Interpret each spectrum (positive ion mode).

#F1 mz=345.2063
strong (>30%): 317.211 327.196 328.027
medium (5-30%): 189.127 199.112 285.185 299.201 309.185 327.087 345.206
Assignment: Likely formula C21H28O4 ([M+H]+, ion C21H29O4+). (p = 0.70). RT 2078 s.
Peak assignments: 189.127 = C13H17O+; 199.112 = C14H15O+; 285.185 = C19H25O2+ (loss of C2H4O2); 299.201 = C20H27O2+ (loss of CH2O2); 309.185 = C21H25O2+ (loss of 2 H2O); 317.211 = C20H29O3+ (loss of CO); 327.196 = C21H27O3+ (loss of H2O); 345.206 = C21H29O4+ precursor

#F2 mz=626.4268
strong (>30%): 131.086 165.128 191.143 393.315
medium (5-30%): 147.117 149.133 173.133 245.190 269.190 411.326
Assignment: Likely formula C34H56O9 ([M+NH4]+, ion C34H60NO9+). (p = 0.78). RT 2080 s.
Peak assignments: 131.086 = C10H11+; 147.117 = C11H15+; 149.133 = C11H17+; 165.128 = C11H17O+; 173.133 = C13H17+; 191.143 = C13H19O+; 245.190 = C17H25O+; 269.190 = C19H25O+

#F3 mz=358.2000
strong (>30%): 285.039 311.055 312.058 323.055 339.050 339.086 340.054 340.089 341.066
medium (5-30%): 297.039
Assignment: Not annotated. RT 2086 s.

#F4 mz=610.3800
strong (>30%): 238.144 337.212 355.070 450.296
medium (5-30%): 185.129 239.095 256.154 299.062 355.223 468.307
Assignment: No annotation. RT 2091 s.

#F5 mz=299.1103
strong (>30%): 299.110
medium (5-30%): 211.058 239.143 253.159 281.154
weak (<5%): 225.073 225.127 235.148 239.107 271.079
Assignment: Likely calcium adduct ion: CaC12H23N2O2S+. (p = 0.51). RT 2093 s.

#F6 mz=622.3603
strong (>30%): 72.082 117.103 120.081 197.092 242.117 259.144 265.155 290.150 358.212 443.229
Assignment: Low-mass fragments fit 120.081 C8H10N+, 117.103 C5H13N2O+, 72.082 C4H10N+. RT 2095 s.

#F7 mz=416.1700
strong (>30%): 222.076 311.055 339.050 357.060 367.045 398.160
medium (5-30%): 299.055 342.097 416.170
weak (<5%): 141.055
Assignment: Likely formula C22H25NO7 ([M+H]+, ion C22H26NO7+). Much of the strong signal is not assigned to this ion. RT 2096 s.

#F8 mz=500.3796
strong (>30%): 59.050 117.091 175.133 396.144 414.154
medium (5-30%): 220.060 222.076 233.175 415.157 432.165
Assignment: Tentatively PPG (8), CC(O)COC(C)COC(C)COC(C)COC(C)COC(C)COC(C)COC(C)CO (C24H50O9, [M+NH4]+). Likely class: Organooxygen compounds. (p = 0.68). RT 2100 s.
Peak assignments: 59.050 = C3H7O+; 117.091 = C6H13O2+; 175.133 = C9H19O3+; 233.175 = C12H25O4+
Structure candidates for C24H50O9 [M+NH4]+, most likely first: PPG (8), CC(O)COC(C)COC(C)COC(C)COC(C)COC(C)COC(C)COC(C)CO 0.68; CC(O)COC(C)COC(C)COC(C)COCC(C)OCC(C)OCC(C)OCC(C)O 0.06; something else 0.26

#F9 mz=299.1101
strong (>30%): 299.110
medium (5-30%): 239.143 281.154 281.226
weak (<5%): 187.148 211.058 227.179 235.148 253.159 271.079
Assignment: Best ion formula, uncertain: C12H20NaO7+. Another ion of the same compound would help confirm this. RT 2111 s.

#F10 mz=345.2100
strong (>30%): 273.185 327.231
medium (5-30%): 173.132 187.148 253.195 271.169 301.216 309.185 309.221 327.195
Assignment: Likely calcium adduct ion: CaC17H36NOCl+. (p = 0.63). RT 2115 s.

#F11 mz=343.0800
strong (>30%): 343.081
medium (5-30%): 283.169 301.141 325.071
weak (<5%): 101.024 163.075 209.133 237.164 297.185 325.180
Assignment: Precursor loses H2O to 325.071. Low-mass fragments fit 101.024 C4H5O3+. RT 2117 s.

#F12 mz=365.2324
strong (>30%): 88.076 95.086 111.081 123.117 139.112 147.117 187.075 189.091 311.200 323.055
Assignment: Likely formula C21H32O5 ([M+H]+, ion C21H33O5+). (p = 0.96). RT 2119 s.
Peak assignments: 95.086 = C7H11+; 111.081 = C7H11O+; 123.117 = C9H15+; 139.112 = C9H15O+; 147.117 = C11H15+; 187.075 = C12H11O2+; 189.091 = C12H13O2+; 311.200 = C21H27O2+ (loss of 3 H2O)

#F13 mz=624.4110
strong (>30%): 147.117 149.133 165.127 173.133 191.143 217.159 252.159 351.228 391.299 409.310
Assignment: Best ion formula, uncertain: C34H58NO9+. (p = 0.65). RT 2120 s.
Peak assignments: 147.117 = C11H15+; 149.133 = C11H17+; 165.127 = C11H17O+; 173.133 = C13H17+; 191.143 = C13H19O+; 217.159 = C15H21O+; 252.159 = C14H22NO3+

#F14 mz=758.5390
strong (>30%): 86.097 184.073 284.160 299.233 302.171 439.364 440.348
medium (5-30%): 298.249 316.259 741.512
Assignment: Low-mass fragments fit 86.097 C5H12N+. RT 2124 s.

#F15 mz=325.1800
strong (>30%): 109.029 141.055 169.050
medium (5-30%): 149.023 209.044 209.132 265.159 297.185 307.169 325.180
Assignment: Composition C21H25O3+; not identified further. (p = 0.98). RT 2125 s.
Peak assignments: 109.029 = C6H5O2+; 141.055 = C7H9O3+; 149.023 = C8H5O3+; 209.132 = C16H17+; 265.159 = C19H21O+ (loss of C2H4O2); 297.185 = C20H25O2+ (loss of CO); 307.169 = C21H23O2+ (loss of H2O); 325.180 = C21H25O3+ precursor

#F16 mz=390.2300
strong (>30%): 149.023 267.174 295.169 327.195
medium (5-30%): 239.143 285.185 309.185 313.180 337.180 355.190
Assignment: Likely formula C22H28O5 ([M+NH4]+, ion C22H32NO5+). (p = 0.86). RT 2125 s.
Peak assignments: 149.023 = C8H5O3+; 239.143 = C17H19O+; 267.174 = C19H23O+; 285.185 = C19H25O2+; 295.169 = C20H23O2+ (loss of C2H9NO3); 309.185 = C21H25O2+ (loss of CH7NO3); 313.180 = C20H25O3+ (loss of C2H7NO2); 327.195 = C21H27O3+ (loss of CH5NO2); 337.180 = C22H25O3+ (loss of 2 H2O + NH3); 355.190 = C22H27O4+ (loss of H2O + NH3)

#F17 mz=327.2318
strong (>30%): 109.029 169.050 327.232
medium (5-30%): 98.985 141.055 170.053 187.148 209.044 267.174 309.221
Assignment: Composition C22H31O2+; not identified further. A better scan would help confirm this. (p = 0.95). RT 2127 s.
Peak assignments: 109.029 = C6H5O2+; 187.148 = C14H19+; 267.174 = C19H23O+ (loss of C3H8O); 309.221 = C22H29O+ (loss of H2O); 327.232 = C22H31O2+ precursor

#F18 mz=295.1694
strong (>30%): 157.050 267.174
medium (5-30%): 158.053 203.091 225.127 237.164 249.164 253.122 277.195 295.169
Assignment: Composition C20H23O2+; not identified further. Much of the strong signal is not assigned to this ion. RT 2129 s.

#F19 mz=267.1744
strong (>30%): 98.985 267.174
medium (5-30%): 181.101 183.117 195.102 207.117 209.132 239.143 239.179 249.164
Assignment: Best ion formula, uncertain: C19H23O+. (p = 0.77). RT 2130 s.
Peak assignments: 181.101 = C14H13+ (loss of C5H10O); 183.117 = C14H15+ (loss of C5H8O); 207.117 = C16H15+ (loss of C3H8O); 209.132 = C16H17+ (loss of C3H6O); 239.143 = C17H19O+ (loss of C2H4); 239.179 = C18H23+ (loss of CO); 249.164 = C19H21+ (loss of H2O); 267.174 = C19H23O+ precursor

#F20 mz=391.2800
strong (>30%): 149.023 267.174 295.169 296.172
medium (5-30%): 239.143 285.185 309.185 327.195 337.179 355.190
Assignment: No annotation. RT 2138 s.

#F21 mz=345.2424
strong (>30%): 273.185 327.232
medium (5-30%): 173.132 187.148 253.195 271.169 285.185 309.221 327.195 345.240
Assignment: Composition C22H33O3+; not identified further. A better scan would help confirm this. (p = 0.94). RT 2142 s.
Peak assignments: 173.132 = C13H17+; 187.148 = C14H19+; 253.195 = C19H25+ (loss of C3H8O3); 271.169 = C18H23O2+ (loss of C4H10O); 273.185 = C18H25O2+ (loss of C4H8O); 285.185 = C19H25O2+ (loss of C3H8O); 309.221 = C22H29O+ (loss of 2 H2O); 327.232 = C22H31O2+ (loss of H2O); 345.240 = C22H33O3+ precursor

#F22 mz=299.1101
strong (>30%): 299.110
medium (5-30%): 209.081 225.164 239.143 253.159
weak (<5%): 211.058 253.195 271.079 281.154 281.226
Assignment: Best ion formula, uncertain: C12H20NaO7+. Another ion of the same compound would help confirm this. RT 2146 s.

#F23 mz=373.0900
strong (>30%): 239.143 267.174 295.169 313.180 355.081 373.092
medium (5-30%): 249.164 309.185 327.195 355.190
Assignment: Best ion formula, uncertain: C19H17O8+. A better scan would help confirm this. Much of the strong signal is not assigned to this ion. RT 2149 s.

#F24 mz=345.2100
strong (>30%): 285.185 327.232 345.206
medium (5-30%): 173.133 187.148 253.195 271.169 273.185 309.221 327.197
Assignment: Likely calcium adduct ion: CaC17H36NOCl+. (p = 0.63). RT 2149 s.

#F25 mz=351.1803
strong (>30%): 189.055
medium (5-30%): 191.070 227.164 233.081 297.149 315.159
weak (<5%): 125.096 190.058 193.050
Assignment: Likely formula C19H26O6 ([M+H]+, ion C19H27O6+). (p = 0.81). RT 2153 s.
Peak assignments: 189.055 = C11H9O3+; 191.070 = C11H11O3+; 193.050 = C10H9O4+; 227.164 = C13H23O3+; 233.081 = C13H13O4+; 297.149 = C19H21O3+ (loss of 3 H2O); 315.159 = C19H23O4+ (loss of 2 H2O)

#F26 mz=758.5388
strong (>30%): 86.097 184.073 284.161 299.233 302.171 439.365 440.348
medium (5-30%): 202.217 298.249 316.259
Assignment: Low-mass fragments fit 86.097 C5H12N+. RT 2156 s.

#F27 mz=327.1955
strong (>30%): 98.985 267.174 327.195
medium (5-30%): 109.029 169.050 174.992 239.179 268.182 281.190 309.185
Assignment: Best ion formula, uncertain: C21H27O3+. (p = 0.79). RT 2159 s.
Peak assignments: 109.029 = C6H5O2+; 239.179 = C18H23+ (loss of C3H4O3); 267.174 = C19H23O+ (loss of C2H4O2); 268.182 = C19H24O+•; 281.190 = C20H25O+ (loss of CH2O2); 309.185 = C21H25O2+ (loss of H2O); 327.195 = C21H27O3+ precursor

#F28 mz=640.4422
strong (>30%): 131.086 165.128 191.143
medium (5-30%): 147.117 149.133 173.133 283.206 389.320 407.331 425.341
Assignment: Likely formula C35H58O9 ([M+NH4]+, ion C35H62NO9+). (p = 0.78). RT 2161 s.
Peak assignments: 131.086 = C10H11+; 147.117 = C11H15+; 149.133 = C11H17+; 165.128 = C11H17O+; 173.133 = C13H17+; 191.143 = C13H19O+; 283.206 = C20H27O+

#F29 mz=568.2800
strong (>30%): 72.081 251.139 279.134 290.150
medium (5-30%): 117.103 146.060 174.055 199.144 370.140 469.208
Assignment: Low-mass fragments fit 117.103 C5H13N2O+, 72.081 C4H10N+. Ranked ion formulas (unconfirmed): C34H38N3O5+, score 0.17. RT 2164 s.

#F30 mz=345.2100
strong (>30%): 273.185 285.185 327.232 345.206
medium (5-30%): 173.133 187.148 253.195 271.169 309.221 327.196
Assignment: Likely calcium adduct ion: CaC17H36NOCl+. (p = 0.63). RT 2166 s.

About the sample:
Sample origin: Aspergillus nidulans
Acquired on: Q Exactive
Preparation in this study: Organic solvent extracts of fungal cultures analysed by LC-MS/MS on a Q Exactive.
Extract: organic solvent extract
Genotype: wild type
Strain: FGSC A4
Study: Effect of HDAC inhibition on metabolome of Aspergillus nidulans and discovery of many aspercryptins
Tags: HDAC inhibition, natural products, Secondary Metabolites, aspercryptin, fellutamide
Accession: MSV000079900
